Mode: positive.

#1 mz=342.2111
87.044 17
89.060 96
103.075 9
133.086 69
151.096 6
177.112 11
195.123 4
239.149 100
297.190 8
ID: C14H32NO8+; most likely C14H28O8 as [M+NH4]+. No structure assigned. RT = 2.4 min.
Peaks:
87.044 C4H7O2+
89.060 C4H9O2+
103.075 C5H11O2+
133.086 C6H13O3+
151.096 C6H15O4+ (loss of C8H17NO4)
177.112 C8H17O4+ (loss of C6H15NO4)
239.149 C10H23O6+ (loss of C4H9NO2)
297.190 C13H29O7+ (loss of CH3NO)
Ranked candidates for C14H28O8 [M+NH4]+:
COC(=O)CCOCCOCCOCCOCCOCCO, p=5%
CC(C)(OCCOCCOCCOCCOCCO)C(=O)O (in silico), p=4%
formylmethyl hexaethylene glycol, O=CCOCCOCCOCCOCCOCCOCCO, p=3%
something else, p=88%

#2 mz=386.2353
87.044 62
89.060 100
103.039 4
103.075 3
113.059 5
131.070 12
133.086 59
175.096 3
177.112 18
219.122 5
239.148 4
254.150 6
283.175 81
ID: By mass alone: 133.086 C6H13O3+, 131.070 C6H11O3+, 113.059 C6H9O2+, 89.060 C4H9O2+, 87.044 C4H7O2+. No confident formula. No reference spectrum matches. RT = 2.6 min

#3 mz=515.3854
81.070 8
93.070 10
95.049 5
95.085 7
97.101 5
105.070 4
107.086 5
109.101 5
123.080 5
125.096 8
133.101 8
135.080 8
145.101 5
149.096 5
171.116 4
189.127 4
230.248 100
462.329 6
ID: By mass alone: 149.096 C10H13O+, 145.101 C11H13+, 135.080 C9H11O+, 133.101 C10H13+, 125.096 C8H13O+, 97.101 C7H13+, 95.085 C7H11+, 93.070 C7H9+, 81.070 C6H9+. Candidate ion formulas, none certain: C31H51N2O4+ (92% of fragment height). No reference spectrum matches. RT = 5.1 min

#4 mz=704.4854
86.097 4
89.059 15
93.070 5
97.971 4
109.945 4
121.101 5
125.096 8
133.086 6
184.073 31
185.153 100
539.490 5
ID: Candidate ion formulas, none certain: C37H71NO9P+ (90% of fragment height). If right, neutral C37H70NO9P, [M+H]+. Assuming C37H71NO9P+: main product ions: 185.153 C11H21O2+, 184.073 C5H15NO4P+, 125.096 C8H13O+, 121.101 C9H13+, 93.070 C7H9+, 86.097 C5H12N+. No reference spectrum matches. RT = 5.3 min

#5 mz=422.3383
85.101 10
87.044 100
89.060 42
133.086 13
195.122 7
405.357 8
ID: By mass alone: 133.086 C6H13O3+, 89.060 C4H9O2+, 87.044 C4H7O2+, 85.101 C6H13+. No confident formula. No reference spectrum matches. RT = 7.3 min

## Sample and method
Source given for the study: Homo sapiens
Instrument: Q Exactive
Run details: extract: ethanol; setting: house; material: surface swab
Data set: Homechem LCMS data
MassIVE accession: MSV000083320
